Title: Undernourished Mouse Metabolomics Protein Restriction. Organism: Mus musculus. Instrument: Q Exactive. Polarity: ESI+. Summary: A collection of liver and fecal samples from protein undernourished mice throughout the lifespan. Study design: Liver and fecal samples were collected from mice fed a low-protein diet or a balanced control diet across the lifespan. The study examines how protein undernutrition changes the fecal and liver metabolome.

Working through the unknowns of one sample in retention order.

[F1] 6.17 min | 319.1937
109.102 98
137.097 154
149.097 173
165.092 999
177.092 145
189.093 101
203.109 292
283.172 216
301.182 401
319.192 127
Likely formula C19H26O4 ([M+H]+, ion C19H27O4+). This scan alone may not settle the call.
Peak formulas, by exact mass: 109.102 = C8H13+; 137.097 = C9H13O+; 149.097 = C10H13O+; 165.092 = C10H13O2+; 177.092 = C11H13O2+; 189.093 = C12H13O2+; 203.109 = C13H15O2+; 283.172 = C19H23O2+ (2 H2O lost); 301.182 = C19H25O3+ (H2O lost); 319.192 = C19H27O4+ (precursor)

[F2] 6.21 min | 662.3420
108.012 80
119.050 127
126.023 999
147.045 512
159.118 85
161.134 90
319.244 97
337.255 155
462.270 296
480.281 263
Likely formula C35H51NO9S ([M+H]+, ion C35H52NO9S+). This scan alone may not settle the call.
Peak formulas, by exact mass: 108.012 = C2H6NO2S+; 119.050 = C8H7O+; 126.023 = C2H8NO3S+; 147.045 = C9H7O2+; 159.118 = C12H15+; 480.281 = C26H42NO5S+

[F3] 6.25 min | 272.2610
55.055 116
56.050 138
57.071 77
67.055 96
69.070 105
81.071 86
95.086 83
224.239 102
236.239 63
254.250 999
Tentative composition C16H34NO2+. This scan alone may not settle the call.
Candidates for C16H33NO2 [M+H]+, with the chance of each: 3-dehydrohexadecasphinganine, CCCCCCCCCCCCCC(=O)C(N)CO 0.07; CCCCCCCCCCC1CCC(O)C(CO)N1 (in silico) 0.03; 2-dodecyl-4-(hydroxymethyl)azetidin-3-ol, CCCCCCCCCCCCC1NC(CO)C1O 0.03; something else 0.87
Peak formulas, by exact mass: 55.055 = C4H7+; 56.050 = C3H6N+; 57.071 = C4H9+; 67.055 = C5H7+; 69.070 = C5H9+; 81.071 = C6H9+; 95.086 = C7H11+; 224.239 = C15H30N+ (CH4O2 lost); 236.239 = C16H30N+ (2 H2O lost); 254.250 = C16H32NO+ (H2O lost)

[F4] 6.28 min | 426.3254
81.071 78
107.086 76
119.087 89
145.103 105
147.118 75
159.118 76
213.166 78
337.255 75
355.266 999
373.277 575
Likely cholic acid, CC(CCC(=O)O)C1CCC2C3C(O)CC4CC(O)CCC4(C)C3CC(O)C12C or a close isomer (C24H40O5, [M+NH4]+). Likely class: Steroids and steroid derivatives. This scan alone may not settle the call.
Candidates for C24H40O5 [M+NH4]+, with the chance of each: cholic acid, CC(CCC(=O)O)C1CCC2C3C(O)CC4CC(O)CCC4(C)C3CC(O)C12C 0.46; Muricholic acid, CC(CCC(=O)O)C1CCC2C3C(O)C(O)C4CC(O)CCC4(C)C3CCC12C 0.06; something else 0.48
Peak formulas, by exact mass: 81.071 = C6H9+; 107.086 = C8H11+; 119.087 = C9H11+; 145.103 = C11H13+; 147.118 = C11H15+; 159.118 = C12H15+; 213.166 = C16H21+; 337.255 = C24H33O+ (H11NO4 lost); 355.266 = C24H35O2+ (H9NO3 lost); 373.277 = C24H37O3+ (2 H2O + NH3 lost)

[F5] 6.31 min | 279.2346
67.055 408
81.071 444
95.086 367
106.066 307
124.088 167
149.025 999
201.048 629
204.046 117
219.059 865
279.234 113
Ion formula C18H31O2+; adduct and structure open.

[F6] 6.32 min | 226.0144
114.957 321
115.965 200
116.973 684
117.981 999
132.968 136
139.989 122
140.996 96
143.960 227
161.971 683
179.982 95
Likely inorganic or metal-containing ion.

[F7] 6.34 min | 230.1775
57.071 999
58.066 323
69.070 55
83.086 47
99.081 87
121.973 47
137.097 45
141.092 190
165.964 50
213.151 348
Tentative composition C12H24NO3+. This scan alone may not settle the call.
Peak formulas, by exact mass: 57.071 = C4H9+; 69.070 = C5H9+; 83.086 = C6H11+; 99.081 = C6H11O+; 137.097 = C9H13O+ (C3H11NO2 lost); 141.092 = C8H13O2+ (C4H11NO lost); 213.151 = C12H21O3+ (NH3 lost)

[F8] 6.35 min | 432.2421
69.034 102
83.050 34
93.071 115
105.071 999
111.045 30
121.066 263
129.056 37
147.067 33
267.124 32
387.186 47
Likely formula C24H30O6 ([M+NH4]+, ion C24H34NO6+). This scan alone may not settle the call.
Candidates for C24H30O6 [M+NH4]+, with the chance of each: Dimethyldibenzylidene sorbitol, Cc1ccc(C2OC3COC(c4ccc(C)c(C)c4)OC3C(C(O)CO)O2)cc1C 0.08; Cc1ccc(C2OC3COC(c4ccc(C(C)C)cc4)OC3C(C(O)CO)O2)cc1 (in silico) 0.06; Cc1ccc(C2OC3COC(c4ccc(C)cc4C)OC3C(C(O)CO)O2)c(C)c1 0.04; CCc1ccc(C2OC3COC(c4ccc(CC)cc4)OC3C(C(O)CO)O2)cc1 0.03; something else 0.79
Peak formulas, by exact mass: 69.034 = C4H5O+; 93.071 = C7H9+; 105.071 = C8H9+; 121.066 = C8H9O+
